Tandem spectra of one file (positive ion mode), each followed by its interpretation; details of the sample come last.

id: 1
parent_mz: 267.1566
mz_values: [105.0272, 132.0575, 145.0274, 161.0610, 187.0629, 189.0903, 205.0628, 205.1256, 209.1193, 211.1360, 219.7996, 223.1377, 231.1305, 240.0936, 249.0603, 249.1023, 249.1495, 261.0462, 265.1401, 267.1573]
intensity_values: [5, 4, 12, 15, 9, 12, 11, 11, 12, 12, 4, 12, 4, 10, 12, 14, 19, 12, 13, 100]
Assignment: Composition C15H23O4+; not identified further. This scan alone may not settle the call. Elutes at 218 s.

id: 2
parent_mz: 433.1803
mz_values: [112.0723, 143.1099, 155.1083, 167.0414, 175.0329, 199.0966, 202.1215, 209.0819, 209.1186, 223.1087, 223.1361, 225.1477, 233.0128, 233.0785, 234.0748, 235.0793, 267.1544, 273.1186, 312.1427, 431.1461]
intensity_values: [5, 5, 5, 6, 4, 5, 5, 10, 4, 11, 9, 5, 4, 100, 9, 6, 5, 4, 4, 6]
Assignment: Ranked ion formulas (unconfirmed): C18H29N2O10+ (score 0.19, explains 84%). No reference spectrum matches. Elutes at 199 s.

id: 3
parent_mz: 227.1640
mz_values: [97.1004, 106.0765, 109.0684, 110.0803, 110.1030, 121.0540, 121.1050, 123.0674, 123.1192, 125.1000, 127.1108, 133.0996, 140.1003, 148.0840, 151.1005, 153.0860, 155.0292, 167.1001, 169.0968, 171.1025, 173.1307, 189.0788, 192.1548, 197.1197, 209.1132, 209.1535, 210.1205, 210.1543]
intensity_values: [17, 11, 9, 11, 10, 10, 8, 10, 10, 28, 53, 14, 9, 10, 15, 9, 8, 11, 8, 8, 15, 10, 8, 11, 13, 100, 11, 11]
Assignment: Neutral losses: H2O to 209.1535. Ion formula probably C13H23O3+. Confidence 0.84. Elutes at 177 s.

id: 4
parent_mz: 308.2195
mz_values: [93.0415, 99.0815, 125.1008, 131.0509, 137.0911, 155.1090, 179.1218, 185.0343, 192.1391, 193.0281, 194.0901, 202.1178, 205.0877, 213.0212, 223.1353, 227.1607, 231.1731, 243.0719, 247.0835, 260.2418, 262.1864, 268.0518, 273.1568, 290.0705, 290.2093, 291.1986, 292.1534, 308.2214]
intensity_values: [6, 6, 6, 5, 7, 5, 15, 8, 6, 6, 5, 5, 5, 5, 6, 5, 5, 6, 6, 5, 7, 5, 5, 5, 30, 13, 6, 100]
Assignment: Neutral losses: H2O to 290.2093. Ion formula probably C18H30NO3+. This scan alone may not settle the call. Elutes at 222 s.

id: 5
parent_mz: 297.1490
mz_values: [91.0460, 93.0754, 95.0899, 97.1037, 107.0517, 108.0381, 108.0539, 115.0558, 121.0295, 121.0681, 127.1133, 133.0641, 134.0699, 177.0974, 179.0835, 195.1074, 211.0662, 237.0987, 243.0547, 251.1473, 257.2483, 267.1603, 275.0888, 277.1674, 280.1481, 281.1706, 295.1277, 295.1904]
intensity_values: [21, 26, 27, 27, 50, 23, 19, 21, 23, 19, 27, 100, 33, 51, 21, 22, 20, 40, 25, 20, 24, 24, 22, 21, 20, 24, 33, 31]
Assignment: Composition C19H21O3+; not identified further. This scan alone may not settle the call. Much of the strong signal is not assigned to this ion. Elutes at 191 s.

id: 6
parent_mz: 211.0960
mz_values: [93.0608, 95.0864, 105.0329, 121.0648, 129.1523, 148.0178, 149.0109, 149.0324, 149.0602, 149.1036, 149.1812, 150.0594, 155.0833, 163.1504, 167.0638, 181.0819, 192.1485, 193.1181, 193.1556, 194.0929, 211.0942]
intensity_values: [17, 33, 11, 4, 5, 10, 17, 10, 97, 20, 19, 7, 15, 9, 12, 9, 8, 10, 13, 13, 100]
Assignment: C11H15O4+; most likely C11H14O4 as [M+H]+. No structure assigned. Confidence 0.72. Elutes at 191 s.
Candidates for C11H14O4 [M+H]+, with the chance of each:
2-(2-Hydroxyethoxy)ethyl benzoate, O=C(OCCOCCO)c1ccccc1 (0.45)
not listed (0.55)

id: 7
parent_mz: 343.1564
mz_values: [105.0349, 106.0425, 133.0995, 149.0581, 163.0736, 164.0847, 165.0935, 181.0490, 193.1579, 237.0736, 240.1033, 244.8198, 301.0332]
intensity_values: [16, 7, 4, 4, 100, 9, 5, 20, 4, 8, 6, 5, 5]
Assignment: Ion formula probably C20H23O5+. Much of the strong signal is not assigned to this ion. Elutes at 199 s.

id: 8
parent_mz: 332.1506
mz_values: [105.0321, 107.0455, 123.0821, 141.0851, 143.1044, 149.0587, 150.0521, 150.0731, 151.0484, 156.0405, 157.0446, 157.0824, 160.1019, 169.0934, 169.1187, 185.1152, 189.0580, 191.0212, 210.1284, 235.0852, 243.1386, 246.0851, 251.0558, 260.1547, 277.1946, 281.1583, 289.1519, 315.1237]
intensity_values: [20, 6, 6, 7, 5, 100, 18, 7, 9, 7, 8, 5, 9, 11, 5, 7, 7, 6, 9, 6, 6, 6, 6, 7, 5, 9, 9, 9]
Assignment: Ion formula probably C18H22NO5+. Confidence 0.58. Elutes at 206 s.

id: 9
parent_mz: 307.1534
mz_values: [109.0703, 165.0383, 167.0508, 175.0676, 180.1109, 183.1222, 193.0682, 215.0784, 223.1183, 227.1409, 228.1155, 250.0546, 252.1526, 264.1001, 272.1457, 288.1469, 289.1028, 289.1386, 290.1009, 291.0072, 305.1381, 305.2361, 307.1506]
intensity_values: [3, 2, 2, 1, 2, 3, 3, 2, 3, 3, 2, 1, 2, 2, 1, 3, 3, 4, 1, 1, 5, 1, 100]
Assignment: Ion formula probably C15H24NaO5+. Another ion of the same compound would help confirm this. Elutes at 181 s.

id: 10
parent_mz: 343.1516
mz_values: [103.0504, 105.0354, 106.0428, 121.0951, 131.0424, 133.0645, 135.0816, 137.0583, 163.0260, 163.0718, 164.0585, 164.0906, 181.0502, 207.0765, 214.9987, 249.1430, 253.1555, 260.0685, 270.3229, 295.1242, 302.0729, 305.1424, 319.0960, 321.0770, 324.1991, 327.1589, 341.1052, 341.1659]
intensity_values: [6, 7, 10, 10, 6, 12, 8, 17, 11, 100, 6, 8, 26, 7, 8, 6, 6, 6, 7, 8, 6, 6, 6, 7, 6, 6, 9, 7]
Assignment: Ion formula probably C20H23O5+. This scan alone may not settle the call. Much of the strong signal is not assigned to this ion. Elutes at 176 s.

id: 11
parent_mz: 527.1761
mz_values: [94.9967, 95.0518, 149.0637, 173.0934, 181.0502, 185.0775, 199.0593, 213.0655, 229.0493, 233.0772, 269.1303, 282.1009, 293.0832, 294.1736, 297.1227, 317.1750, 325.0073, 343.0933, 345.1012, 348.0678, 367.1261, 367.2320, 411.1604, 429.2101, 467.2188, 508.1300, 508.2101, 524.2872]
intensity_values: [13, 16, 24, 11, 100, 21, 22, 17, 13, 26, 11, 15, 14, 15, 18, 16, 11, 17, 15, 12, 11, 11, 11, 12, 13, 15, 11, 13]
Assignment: Ion formula probably C24H31O13+. This scan alone may not settle the call. Much of the strong signal is not assigned to this ion. Elutes at 196 s.

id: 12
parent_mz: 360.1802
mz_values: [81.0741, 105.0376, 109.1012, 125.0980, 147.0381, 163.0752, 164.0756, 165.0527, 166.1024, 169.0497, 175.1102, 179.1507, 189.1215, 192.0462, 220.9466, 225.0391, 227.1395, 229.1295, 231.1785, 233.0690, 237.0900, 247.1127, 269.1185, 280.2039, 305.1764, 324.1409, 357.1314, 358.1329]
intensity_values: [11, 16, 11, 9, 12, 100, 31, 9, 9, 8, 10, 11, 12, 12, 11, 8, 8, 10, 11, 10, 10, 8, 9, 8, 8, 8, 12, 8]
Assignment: [M+NH4]+ of C20H22O5; probably Di(propylene glycol) dibenzoate, CC(COCC(C)OC(=O)c1ccccc1)OC(=O)c1ccccc1 or a near isomer. This scan alone may not settle the call. Confidence 0.79. Elutes at 232 s.
Candidates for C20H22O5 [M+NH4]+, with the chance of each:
Di(propylene glycol) dibenzoate, CC(COCC(C)OC(=O)c1ccccc1)OC(=O)c1ccccc1 (0.46)
2-(2-benzoyloxypropoxy)propyl benzoate, CC(COC(=O)c1ccccc1)OCC(C)OC(=O)c1ccccc1 (0.19)
2-(1-benzoyloxypropan-2-yloxy)propyl benzoate, CC(COC(=O)c1ccccc1)OC(C)COC(=O)c1ccccc1 (0.09)
3-(3-benzoyloxypropoxy)propyl benzoate, O=C(OCCCOCCCOC(=O)c1ccccc1)c1ccccc1 (0.08)
not listed (0.18)

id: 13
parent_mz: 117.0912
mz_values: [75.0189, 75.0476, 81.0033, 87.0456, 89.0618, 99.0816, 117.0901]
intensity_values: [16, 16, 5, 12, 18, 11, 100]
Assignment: Neutral losses: H2O to 99.0816. Composition C6H13O2+; not identified further. This scan alone may not settle the call. Elutes at 207 s.

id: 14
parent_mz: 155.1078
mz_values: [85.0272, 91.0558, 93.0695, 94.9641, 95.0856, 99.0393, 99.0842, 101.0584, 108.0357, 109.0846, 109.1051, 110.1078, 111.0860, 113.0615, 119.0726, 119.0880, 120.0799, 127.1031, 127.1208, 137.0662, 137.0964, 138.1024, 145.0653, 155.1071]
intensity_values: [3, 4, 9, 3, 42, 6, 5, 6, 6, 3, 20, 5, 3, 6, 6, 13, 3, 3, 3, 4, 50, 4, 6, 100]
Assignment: Neutral losses: 2 H2O to 119.0880, C3H6 to 113.0615. C9H15O2+; most likely C9H14O2 as [M+H]+. No structure assigned. This scan alone may not settle the call. Confidence 0.87. Elutes at 221 s.
Candidates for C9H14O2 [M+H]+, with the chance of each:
Octahydrocoumarin, trans-(-)-, O=C1CCC2CCCCC2O1 (0.27)
5-pent-1-enyloxolan-2-one, CCCC=CC1CCC(=O)O1 (0.15)
5-(3-methylbut-1-enyl)oxolan-2-one, CC(C)C=CC1CCC(=O)O1 (0.04)
not listed (0.54)

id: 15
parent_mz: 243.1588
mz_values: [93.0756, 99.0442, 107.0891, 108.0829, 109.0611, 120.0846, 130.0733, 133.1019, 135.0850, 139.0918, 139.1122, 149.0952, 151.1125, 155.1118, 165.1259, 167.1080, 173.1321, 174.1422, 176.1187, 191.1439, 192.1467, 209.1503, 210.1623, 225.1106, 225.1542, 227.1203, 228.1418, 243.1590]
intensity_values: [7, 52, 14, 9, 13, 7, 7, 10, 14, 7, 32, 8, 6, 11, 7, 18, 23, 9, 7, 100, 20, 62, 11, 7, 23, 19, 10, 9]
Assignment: Ion formula probably C13H23O4+. This scan alone may not settle the call. Elutes at 219 s.

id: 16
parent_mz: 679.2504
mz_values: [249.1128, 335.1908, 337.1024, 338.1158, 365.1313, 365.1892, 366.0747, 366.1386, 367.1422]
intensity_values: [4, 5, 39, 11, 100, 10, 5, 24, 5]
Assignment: Ion formula probably C35H35N8O5S+. This scan alone may not settle the call. Confidence 0.71. Elutes at 216 s.
Candidates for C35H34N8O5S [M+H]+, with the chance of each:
[C-]#[N+]C(=Cc1cc2c(s1)-c1ccc(N(C)CCOC(=O)NCc3ccc(COc4nc(N)nc5nc[nH]c45)cc3)cc1C2(C)C)C(=O)OC (0.18)
COC(=O)C(C#N)=Cc1cc2c(s1)-c1ccc(N(C)CCOC(=O)NCc3ccc(COc4nc(N)nc5nc[nH]c45)cc3)cc1C2(C)C (0.10)
not listed (0.72)

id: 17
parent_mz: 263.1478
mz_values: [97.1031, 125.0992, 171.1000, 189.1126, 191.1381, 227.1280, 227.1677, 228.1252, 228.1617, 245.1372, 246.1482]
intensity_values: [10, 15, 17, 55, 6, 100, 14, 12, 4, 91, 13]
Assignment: Neutral losses: H2O to 245.1372, 2 H2O to 227.1280. Tentatively the lipid MG 9:1;O2 (C12H22O6, [M+H]+). Confidence 0.50. Elutes at 176 s.

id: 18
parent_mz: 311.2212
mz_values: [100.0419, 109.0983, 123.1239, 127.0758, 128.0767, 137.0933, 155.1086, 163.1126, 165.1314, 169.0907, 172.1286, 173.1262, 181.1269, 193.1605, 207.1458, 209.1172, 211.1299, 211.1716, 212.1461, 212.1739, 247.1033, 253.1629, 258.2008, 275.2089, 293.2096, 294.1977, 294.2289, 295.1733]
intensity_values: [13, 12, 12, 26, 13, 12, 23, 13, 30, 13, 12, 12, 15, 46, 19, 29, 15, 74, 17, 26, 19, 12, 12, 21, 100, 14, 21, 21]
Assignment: Neutral losses: H2O to 293.2096. Ion formula probably C18H31O4+. Elutes at 227 s.

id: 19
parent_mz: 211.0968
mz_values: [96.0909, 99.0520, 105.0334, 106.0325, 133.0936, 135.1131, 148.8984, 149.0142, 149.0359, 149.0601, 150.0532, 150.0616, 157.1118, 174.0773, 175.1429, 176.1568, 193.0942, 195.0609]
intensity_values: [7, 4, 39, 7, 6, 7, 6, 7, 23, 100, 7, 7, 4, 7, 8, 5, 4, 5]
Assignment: [M+H]+ of C11H14O4, probably 2-(2-Hydroxyethoxy)ethyl benzoate, O=C(OCCOCCO)c1ccccc1. This scan alone may not settle the call. Confidence 0.77. Elutes at 229 s.
Candidates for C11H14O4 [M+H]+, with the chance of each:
2-(2-Hydroxyethoxy)ethyl benzoate, O=C(OCCOCCO)c1ccccc1 (0.77)
not listed (0.23)

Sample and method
Species: Homo sapiens
Acquired on: maXis
Method: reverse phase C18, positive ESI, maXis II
Treatment: decomposition of donor body outdoors
Extract: 80% methanol
Material: skin swab
Clinical group: deceased
Title: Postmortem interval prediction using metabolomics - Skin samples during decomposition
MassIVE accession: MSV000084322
